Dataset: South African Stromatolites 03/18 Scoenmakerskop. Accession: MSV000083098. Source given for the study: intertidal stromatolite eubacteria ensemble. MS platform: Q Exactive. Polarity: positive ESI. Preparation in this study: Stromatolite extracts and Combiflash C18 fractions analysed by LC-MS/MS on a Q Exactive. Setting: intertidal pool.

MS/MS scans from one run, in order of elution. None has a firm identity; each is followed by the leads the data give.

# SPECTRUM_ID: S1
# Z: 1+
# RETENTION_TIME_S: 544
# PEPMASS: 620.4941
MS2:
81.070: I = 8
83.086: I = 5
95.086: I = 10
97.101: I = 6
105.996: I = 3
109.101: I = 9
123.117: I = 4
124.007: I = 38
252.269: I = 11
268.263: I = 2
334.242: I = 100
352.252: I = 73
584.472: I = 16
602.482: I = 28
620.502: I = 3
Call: [M+H]+ of C34H69NO6S; a weak lead is Sulfobacin A, CC(C)CCCCCCCCCCCC(O)CC(=O)NC(CS(=O)(=O)O)C(O)CCCCCCCCCCCC(C)C or something close to it. Class: Fatty Acyls. (p = 0.54).
Fragment ions: 602.482 C34H68NO5S+ | 584.472 C34H66NO4S+ | 352.252 C17H38NO4S+ | 334.242 C17H36NO3S+ | 252.269 C17H34N+ | 124.007 C2H6NO3S+ | 109.101 C8H13+ | 97.101 C7H13+ | 95.086 C7H11+ | 83.086 C6H11+ | 81.070 C6H9+
Possible structures for C34H69NO6S [M+H]+ (probability): Sulfobacin A, CC(C)CCCCCCCCCCCC(O)CC(=O)NC(CS(=O)(=O)O)C(O)CCCCCCCCCCCC(C)C: 54% | CCCCCCCCCCCCCCCC(O)C(=O)NC(CS(=O)(=O)O)C(O)CCCCCCCCCCCCCC: 9% | none of these: 37%

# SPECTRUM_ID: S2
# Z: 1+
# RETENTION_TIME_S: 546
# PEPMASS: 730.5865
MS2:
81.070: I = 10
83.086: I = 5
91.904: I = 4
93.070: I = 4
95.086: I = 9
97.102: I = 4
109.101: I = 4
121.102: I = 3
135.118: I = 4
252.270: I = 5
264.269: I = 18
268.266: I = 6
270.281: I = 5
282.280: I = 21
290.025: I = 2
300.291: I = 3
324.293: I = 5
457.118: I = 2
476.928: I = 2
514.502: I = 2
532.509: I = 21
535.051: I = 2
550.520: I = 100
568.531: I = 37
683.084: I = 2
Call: Ion C41H80NO9+, likely [M+H]+ of C41H79NO9; structure open. (p = 0.89).
Fragment ions: 568.531 C35H70NO4+ | 550.520 C35H68NO3+ | 532.509 C35H66NO2+ | 282.280 C18H36NO+ | 270.281 C17H36NO+ | 264.269 C18H34N+ | 95.086 C7H11+ | 83.086 C6H11+ | 81.070 C6H9+

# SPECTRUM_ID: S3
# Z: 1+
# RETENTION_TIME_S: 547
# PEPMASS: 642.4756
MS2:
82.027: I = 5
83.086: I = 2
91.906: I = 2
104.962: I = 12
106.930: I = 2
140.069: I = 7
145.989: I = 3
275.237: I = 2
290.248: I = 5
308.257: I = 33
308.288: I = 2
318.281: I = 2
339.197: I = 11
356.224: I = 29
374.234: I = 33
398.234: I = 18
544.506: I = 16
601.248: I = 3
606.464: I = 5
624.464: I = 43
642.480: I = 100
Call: Mass differences fit H2O to 624.464. Ranked ion formulas (unconfirmed): C34H69NNaO6S+ 0.09. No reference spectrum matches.

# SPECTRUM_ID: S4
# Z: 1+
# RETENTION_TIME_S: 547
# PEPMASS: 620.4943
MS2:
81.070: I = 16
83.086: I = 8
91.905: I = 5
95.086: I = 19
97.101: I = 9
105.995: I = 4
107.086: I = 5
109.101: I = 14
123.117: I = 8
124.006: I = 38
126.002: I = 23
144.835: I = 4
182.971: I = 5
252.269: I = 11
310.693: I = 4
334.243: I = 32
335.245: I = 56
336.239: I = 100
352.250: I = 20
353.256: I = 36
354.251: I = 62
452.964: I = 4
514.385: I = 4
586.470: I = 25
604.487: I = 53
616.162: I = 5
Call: Ion C34H70NO6S+, likely [M+H]+ of C34H69NO6S; structure open. Class: Fatty Acyls. A better scan would help confirm this. (p = 0.82).
Fragment ions: 352.250 C17H38NO4S+ | 336.239 C16H34NO6+ | 335.245 C20H33NO3+• | 334.243 C17H36NO3S+ | 252.269 C17H34N+ | 126.002 CH4NO6+ | 124.006 C2H6NO3S+ | 123.117 C9H15+ | 109.101 C8H13+ | 107.086 C8H11+ | 105.995 C2H4NO2S+ | 97.101 C7H13+ | 95.086 C7H11+ | 83.086 C6H11+ | 81.070 C6H9+
Possible structures for C34H69NO6S [M+H]+ (probability): Sulfobacin A, CC(C)CCCCCCCCCCCC(O)CC(=O)NC(CS(=O)(=O)O)C(O)CCCCCCCCCCCC(C)C: 34% | CCCCCCCCCCCCCCCC(O)C(=O)NC(CS(=O)(=O)O)C(O)CCCCCCCCCCCCCC: 6% | none of these: 60%

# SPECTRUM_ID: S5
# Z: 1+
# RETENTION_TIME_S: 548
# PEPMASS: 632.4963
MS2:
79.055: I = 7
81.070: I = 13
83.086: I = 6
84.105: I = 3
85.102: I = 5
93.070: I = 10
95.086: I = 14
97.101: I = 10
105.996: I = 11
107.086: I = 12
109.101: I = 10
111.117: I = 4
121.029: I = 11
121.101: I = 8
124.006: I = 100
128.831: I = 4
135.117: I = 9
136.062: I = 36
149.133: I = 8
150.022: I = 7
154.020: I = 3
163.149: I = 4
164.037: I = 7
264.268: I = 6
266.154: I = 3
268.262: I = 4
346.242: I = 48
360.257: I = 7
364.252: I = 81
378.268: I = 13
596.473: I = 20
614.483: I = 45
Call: Mass differences fit 2 H2O to 596.473. Small ions: 149.133 C11H17+, 136.062 C5H6N5+, 135.117 C10H15+, 109.101 C8H13+, 107.086 C8H11+, 97.101 C7H13+, 95.086 C7H11+, 93.070 C7H9+, 83.086 C6H11+, 81.070 C6H9+, 79.055 C6H7+. Formula: undetermined. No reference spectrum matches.

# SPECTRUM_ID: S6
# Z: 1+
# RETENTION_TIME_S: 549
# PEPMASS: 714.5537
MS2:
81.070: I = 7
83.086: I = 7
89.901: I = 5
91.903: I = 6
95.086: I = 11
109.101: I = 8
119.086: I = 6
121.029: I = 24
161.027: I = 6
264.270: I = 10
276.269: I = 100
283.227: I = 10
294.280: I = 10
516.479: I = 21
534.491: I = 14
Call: Ion formula probably C40H76NO9+. Class: Sphingolipids. (p = 0.81).
Fragment ions: 534.491 C34H64NO3+ | 516.479 C34H62NO2+ | 294.280 C19H36NO+ | 283.227 C17H31O3+ | 276.269 C19H34N+ | 264.270 C18H34N+ | 121.029 C7H5O2+ | 119.086 C9H11+ | 109.101 C8H13+ | 95.086 C7H11+ | 83.086 C6H11+ | 81.070 C6H9+

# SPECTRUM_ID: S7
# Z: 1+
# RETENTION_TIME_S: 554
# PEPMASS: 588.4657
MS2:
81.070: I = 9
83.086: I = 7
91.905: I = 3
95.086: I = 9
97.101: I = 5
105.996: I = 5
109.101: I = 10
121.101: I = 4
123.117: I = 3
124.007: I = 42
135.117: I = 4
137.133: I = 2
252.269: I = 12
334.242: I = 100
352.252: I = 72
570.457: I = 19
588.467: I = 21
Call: [M+H]+ of C33H65NO5S; a weak lead is CCCCCCC=CCCCCCCCC(=O)NC(CS(=O)(=O)O)C(O)CCCCCCCCCCCCCC or something close to it. Class: Fatty Acyls. (p = 0.58).
Fragment ions: 588.467 C33H66NO5S+ (precursor) | 570.457 C33H64NO4S+ | 352.252 C17H38NO4S+ | 334.242 C17H36NO3S+ | 252.269 C17H34N+ | 124.007 C2H6NO3S+ | 109.101 C8H13+ | 105.996 C2H4NO2S+ | 97.101 C7H13+ | 95.086 C7H11+ | 83.086 C6H11+ | 81.070 C6H9+
Possible structures for C33H65NO5S [M+H]+ (probability): CCCCCCC=CCCCCCCCC(=O)NC(CS(=O)(=O)O)C(O)CCCCCCCCCCCCCC: 58% | none of these: 42%

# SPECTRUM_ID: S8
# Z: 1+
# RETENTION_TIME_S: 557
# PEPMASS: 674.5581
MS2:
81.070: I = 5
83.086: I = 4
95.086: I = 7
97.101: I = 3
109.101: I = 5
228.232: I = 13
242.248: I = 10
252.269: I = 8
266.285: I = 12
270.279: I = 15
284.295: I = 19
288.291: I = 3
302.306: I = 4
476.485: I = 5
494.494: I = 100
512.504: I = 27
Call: Probably HexCer 32:0;O2, C38H75NO8, as [M+H]+. (p = 0.75).
Fragment ions: 512.504 C32H66NO3+ | 494.494 C32H64NO2+ | 476.485 C32H62NO+ | 284.295 C18H38NO+ | 270.279 C17H36NO+ | 266.285 C18H36N+ | 252.269 C17H34N+ | 242.248 C15H32NO+ | 228.232 C14H30NO+ | 109.101 C8H13+ | 95.086 C7H11+ | 81.070 C6H9+

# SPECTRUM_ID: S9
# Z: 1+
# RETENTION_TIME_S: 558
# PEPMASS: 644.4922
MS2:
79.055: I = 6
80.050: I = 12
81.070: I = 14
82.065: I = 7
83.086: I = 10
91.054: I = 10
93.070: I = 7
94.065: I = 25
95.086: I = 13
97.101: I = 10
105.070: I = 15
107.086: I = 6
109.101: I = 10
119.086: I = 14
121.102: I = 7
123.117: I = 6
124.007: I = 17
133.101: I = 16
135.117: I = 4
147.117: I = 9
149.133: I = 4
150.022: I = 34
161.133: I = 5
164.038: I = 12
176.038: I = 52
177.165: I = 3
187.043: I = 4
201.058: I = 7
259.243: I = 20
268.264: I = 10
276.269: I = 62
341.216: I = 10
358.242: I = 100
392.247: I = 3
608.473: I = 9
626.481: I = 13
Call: Ion formula probably C36H70NO6S+. (p = 0.52).
Fragment ions: 626.481 C36H68NO5S+ | 608.473 C36H66NO4S+ | 358.242 C19H36NO3S+ | 341.216 C19H33O3S+ | 276.269 C19H34N+ | 268.264 C17H34NO+ | 259.243 C19H31+ | 201.058 C9H13O3S+ | 187.043 C8H11O3S+ | 176.038 C6H10NO3S+ | 164.038 C5H10NO3S+ | 161.133 C12H17+ | 150.022 C4H8NO3S+ | 149.133 C11H17+ | 147.117 C11H15+ | 133.101 C10H13+ | 124.007 C2H6NO3S+ | 123.117 C9H15+ | 119.086 C9H11+ | 109.101 C8H13+ | 107.086 C8H11+ | 105.070 C8H9+ | 97.101 C7H13+ | 95.086 C7H11+ | 94.065 C6H8N+ | 93.070 C7H9+ | 91.054 C7H7+ | 83.086 C6H11+ | 82.065 C5H8N+ | 81.070 C6H9+ | 80.050 C5H6N+ | 79.055 C6H7+
Possible structures for C36H69NO6S [M+H]+ (probability): CCCCCCCCCCC=CCCC=CC(O)C(CS(=O)(=O)O)NC(=O)C(O)CCCCCCCCCCCCCCC: 9% | CC(C)CCCCCCCC=CCCC=CC(O)C(CS(=O)(=O)O)NC(=O)CC(O)CCCCCCCCCCCC(C)C (in silico): 6% | none of these: 85%

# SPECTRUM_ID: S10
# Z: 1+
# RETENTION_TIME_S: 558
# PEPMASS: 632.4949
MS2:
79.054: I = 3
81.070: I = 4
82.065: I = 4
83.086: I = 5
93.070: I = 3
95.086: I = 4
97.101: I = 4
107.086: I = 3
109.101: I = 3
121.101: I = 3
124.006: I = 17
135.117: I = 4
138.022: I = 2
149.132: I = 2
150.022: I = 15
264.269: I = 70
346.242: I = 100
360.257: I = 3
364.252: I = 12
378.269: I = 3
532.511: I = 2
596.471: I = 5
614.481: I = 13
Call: Small ions: 83.086 C6H11+. Ranked ion formulas (unconfirmed): C35H70NO6S+ 0.24. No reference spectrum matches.

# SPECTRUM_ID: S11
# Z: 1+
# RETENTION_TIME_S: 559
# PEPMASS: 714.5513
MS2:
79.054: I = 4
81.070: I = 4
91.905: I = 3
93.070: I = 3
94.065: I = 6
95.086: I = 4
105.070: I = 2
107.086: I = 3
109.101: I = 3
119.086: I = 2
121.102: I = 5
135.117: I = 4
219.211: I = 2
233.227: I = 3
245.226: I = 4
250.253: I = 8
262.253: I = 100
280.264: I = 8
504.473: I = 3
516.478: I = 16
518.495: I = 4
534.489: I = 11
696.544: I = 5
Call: A weak lead: HexCer 34:2;O3, C40H75NO9, [M+H]+. (p = 0.63).
Fragment ions: 696.544 C40H74NO8+ | 534.489 C34H64NO3+ | 516.478 C34H62NO2+ | 280.264 C18H34NO+ | 262.253 C18H32N+ | 250.253 C17H32N+ | 245.226 C18H29+ | 135.117 C10H15+ | 95.086 C7H11+ | 94.065 C6H8N+

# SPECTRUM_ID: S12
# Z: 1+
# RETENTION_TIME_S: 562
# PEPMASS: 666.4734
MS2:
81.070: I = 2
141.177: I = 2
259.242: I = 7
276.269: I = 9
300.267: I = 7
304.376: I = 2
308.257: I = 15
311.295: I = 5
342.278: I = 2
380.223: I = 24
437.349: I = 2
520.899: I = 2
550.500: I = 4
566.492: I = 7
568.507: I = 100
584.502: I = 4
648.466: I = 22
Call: Ion formula probably C41H64NO6+. A better scan would help confirm this. Much of the strong signal is not assigned to this ion.

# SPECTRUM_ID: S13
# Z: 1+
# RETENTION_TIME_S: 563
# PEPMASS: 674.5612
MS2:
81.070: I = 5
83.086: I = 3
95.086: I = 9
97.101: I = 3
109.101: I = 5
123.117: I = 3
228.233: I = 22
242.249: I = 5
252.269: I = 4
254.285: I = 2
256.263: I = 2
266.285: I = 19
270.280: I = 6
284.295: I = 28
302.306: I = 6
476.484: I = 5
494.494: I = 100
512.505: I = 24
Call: Probably HexCer 32:0;O2, C38H75NO8, as [M+H]+. (p = 0.76).
Fragment ions: 512.505 C32H66NO3+ | 494.494 C32H64NO2+ | 476.484 C32H62NO+ | 302.306 C18H40NO2+ | 284.295 C18H38NO+ | 270.280 C17H36NO+ | 266.285 C18H36N+ | 242.249 C15H32NO+ | 228.233 C14H30NO+ | 109.101 C8H13+ | 95.086 C7H11+ | 81.070 C6H9+

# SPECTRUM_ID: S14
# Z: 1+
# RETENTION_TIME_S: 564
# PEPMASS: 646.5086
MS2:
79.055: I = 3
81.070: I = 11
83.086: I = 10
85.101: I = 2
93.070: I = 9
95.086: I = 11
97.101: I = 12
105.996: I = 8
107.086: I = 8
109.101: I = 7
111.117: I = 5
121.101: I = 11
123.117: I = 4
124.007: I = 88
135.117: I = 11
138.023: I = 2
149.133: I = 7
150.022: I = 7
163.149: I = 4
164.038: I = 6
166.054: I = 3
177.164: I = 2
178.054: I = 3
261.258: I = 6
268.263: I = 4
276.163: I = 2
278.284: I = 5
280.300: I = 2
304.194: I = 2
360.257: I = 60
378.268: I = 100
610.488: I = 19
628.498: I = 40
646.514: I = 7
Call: Ion C36H72NO6S+, likely [M+H]+ of C36H71NO6S; structure open. (p = 0.82).
Fragment ions: 646.514 C36H72NO6S+ (precursor) | 628.498 C36H70NO5S+ | 610.488 C36H68NO4S+ | 378.268 C19H40NO4S+ | 360.257 C19H38NO3S+ | 278.284 C19H36N+ | 268.263 C17H34NO+ | 261.258 C19H33+ | 164.038 C5H10NO3S+ | 150.022 C4H8NO3S+ | 149.133 C11H17+ | 135.117 C10H15+ | 124.007 C2H6NO3S+ | 123.117 C9H15+ | 111.117 C8H15+ | 109.101 C8H13+ | 107.086 C8H11+ | 105.996 C2H4NO2S+ | 97.101 C7H13+ | 95.086 C7H11+ | 93.070 C7H9+ | 83.086 C6H11+ | 81.070 C6H9+
Possible structures for C36H71NO6S [M+H]+ (probability): CC(C)CCCCCCCCCCCC=CC(O)C(CS(=O)(=O)O)NC(=O)CC(O)CCCCCCCCCCCC(C)C (in silico): 15% | CCCCCCCCCCCCCCC=CC(O)C(CS(=O)(=O)O)NC(=O)C(O)CCCCCCCCCCCCCCC: 5% | none of these: 80%

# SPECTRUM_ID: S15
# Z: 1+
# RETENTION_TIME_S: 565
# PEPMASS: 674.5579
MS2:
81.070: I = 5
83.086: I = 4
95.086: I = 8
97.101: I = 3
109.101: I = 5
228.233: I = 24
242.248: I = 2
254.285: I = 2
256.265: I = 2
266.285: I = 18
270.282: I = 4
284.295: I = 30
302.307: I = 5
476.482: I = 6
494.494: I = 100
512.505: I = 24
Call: Probably HexCer 32:0;O2, C38H75NO8, as [M+H]+. (p = 0.76).
Fragment ions: 512.505 C32H66NO3+ | 494.494 C32H64NO2+ | 476.482 C32H62NO+ | 302.307 C18H40NO2+ | 284.295 C18H38NO+ | 266.285 C18H36N+ | 228.233 C14H30NO+ | 109.101 C8H13+ | 95.086 C7H11+ | 81.070 C6H9+
